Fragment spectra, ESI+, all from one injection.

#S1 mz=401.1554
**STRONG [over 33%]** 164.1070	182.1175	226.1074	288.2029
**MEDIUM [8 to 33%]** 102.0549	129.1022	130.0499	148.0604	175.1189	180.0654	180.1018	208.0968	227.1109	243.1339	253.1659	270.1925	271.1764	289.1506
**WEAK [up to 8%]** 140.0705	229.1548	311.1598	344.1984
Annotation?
C17H25N2O9+; most likely C17H24N2O9 as [M+H]+. No structure assigned. It comes off at 134 s.

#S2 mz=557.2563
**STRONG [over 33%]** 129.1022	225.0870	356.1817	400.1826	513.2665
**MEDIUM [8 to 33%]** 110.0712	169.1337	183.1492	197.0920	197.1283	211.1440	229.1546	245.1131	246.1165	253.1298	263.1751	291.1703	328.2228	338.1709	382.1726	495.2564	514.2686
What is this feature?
Precursor loses CO2 to 513.2665. By mass alone: 169.1337 C9H17N2O+, 110.0712 C5H8N3+. Tentative formulas, best first: C23H37N6O10+ 0.21. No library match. It comes off at 132 s.

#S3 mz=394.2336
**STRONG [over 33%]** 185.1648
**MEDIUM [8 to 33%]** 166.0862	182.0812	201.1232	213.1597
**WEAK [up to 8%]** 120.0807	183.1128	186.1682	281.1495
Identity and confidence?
[M+H]+ of C20H31N3O5; a weak lead is Val-Leu-Tyr, CC(C)CC(NC(=O)C(N)C(C)C)C(=O)NC(Cc1ccc(O)cc1)C(=O)O or something close to it. Likely class: Polypeptides. It comes off at 135 s.

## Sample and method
Species: Roseateles sp. YR242
Acquired on: Q Exactive
Preparation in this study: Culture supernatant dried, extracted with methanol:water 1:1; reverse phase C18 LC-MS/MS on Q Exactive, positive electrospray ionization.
Sample: material: culture supernatant; medium: R2A; extract: methanol-water (1:1); strain: Roseateles sp. YR242; method: C18 reverse phase, positive mode, Q Exactive
Project: Populus trees 153 microbial isolates
